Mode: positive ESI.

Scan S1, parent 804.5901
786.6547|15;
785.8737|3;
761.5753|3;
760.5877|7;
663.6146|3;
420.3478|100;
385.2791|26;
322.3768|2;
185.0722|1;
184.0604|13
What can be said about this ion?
Composition C47H83NO7P+; not identified further. This scan alone may not settle the call. Confidence 0.98. Retention time: 22.9 min.
Assigned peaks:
  m/z 420.3478 C26H46NO3+
  m/z 184.0604 C8H10NO4+

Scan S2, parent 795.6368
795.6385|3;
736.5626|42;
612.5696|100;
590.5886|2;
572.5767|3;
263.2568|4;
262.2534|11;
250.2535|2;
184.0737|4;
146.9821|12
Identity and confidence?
Ion C44H89N2NaO6P+, likely [M+Na]+ of C44H89N2O6P; structure open. Confidence 0.75. Retention time: 22.9 min.
Assigned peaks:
  m/z 795.6385 precursor
  m/z 736.5626 C41H80NNaO6P+ (C3H9N lost)
  m/z 262.2534 C18H32N+
  m/z 146.9821 C2H5NaO4P+

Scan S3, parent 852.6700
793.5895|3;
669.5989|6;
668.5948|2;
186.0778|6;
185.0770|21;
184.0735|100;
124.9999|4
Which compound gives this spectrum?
Tentatively the lipid PC O-42:5 (C50H92NO7P, [M+H]+). What was isolated is the M+2 isotope of that ion. Confidence 0.57. Retention time: 23.0 min.

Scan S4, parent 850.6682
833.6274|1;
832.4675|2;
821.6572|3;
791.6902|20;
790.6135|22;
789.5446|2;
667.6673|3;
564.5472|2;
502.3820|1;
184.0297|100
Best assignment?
Tentative composition C50H93NO7P+. This scan alone may not settle the call. Retention time: 23.1 min.

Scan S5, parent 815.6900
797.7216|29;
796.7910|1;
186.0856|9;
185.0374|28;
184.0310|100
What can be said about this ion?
Tentatively the lipid SM 42:2;O2 (C47H93N2O6P, [M+H]+). What was isolated is the M+2 isotope of that ion. Confidence 0.52. Retention time: 23.2 min.

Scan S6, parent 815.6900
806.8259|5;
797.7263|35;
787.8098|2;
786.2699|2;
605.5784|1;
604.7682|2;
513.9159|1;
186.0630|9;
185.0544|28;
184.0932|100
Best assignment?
Tentative composition C47H94N2O6P+. What was isolated is the M+2 isotope of that ion. Retention time: 23.4 min.

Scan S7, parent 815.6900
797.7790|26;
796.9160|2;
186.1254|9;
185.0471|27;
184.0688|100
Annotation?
Tentative composition C47H94N2O6P+. What was isolated is the M+2 isotope of that ion. Retention time: 23.5 min.

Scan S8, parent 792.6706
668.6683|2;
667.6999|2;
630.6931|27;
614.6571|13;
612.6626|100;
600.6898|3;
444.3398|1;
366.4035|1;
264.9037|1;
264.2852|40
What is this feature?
Composition C48H90NO7+; not identified further. This scan alone may not settle the call. Retention time: 23.5 min.

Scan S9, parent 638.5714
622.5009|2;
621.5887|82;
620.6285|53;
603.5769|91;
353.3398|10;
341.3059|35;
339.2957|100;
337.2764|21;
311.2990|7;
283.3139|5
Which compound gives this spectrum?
Tentative composition C39H76NO5+. This scan alone may not settle the call. Some main peaks are unassigned, so the spectrum may be mixed. Retention time: 23.5 min.

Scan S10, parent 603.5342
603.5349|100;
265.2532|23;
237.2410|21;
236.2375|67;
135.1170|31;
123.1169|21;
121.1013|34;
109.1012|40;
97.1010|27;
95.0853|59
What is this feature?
Composition C39H71O4+; not identified further. Confidence 0.94. Retention time: 23.6 min.
Assigned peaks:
  m/z 603.5349 precursor
  m/z 265.2532 C18H33O+
  m/z 135.1170 C10H15+
  m/z 123.1169 C9H15+
  m/z 121.1013 C9H13+
  m/z 109.1012 C8H13+
  m/z 97.1010 C7H13+
  m/z 95.0853 C7H11+

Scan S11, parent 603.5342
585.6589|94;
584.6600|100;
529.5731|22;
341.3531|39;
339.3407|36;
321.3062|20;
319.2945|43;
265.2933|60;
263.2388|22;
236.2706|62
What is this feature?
Tentative composition C39H71O4+. Retention time: 23.6 min.

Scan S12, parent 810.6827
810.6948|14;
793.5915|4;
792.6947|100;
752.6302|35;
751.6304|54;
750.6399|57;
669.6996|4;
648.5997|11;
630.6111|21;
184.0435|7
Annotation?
Tentative composition C48H92NO8+. This scan alone may not settle the call. Retention time: 23.7 min.

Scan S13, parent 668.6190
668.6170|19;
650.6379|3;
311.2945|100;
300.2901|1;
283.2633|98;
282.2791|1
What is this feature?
Tentative composition C41H82NO5+. Retention time: 23.9 min.
Assigned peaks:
  m/z 668.6170 precursor
  m/z 311.2945 C20H39O2+
  m/z 283.2633 C18H35O2+

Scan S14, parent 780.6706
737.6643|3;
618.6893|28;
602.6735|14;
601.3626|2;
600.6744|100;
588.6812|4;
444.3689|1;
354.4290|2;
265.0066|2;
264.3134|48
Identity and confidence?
Composition C47H90NO7+; not identified further. This scan alone may not settle the call. Retention time: 24.0 min.

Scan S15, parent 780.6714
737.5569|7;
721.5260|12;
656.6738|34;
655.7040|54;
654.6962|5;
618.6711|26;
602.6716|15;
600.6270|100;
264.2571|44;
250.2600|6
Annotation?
Composition C47H90NO7+; not identified further. This scan alone may not settle the call. Retention time: 24.2 min.

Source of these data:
Source: Homo sapiens
MS platform: LTQ Velos ETD
Study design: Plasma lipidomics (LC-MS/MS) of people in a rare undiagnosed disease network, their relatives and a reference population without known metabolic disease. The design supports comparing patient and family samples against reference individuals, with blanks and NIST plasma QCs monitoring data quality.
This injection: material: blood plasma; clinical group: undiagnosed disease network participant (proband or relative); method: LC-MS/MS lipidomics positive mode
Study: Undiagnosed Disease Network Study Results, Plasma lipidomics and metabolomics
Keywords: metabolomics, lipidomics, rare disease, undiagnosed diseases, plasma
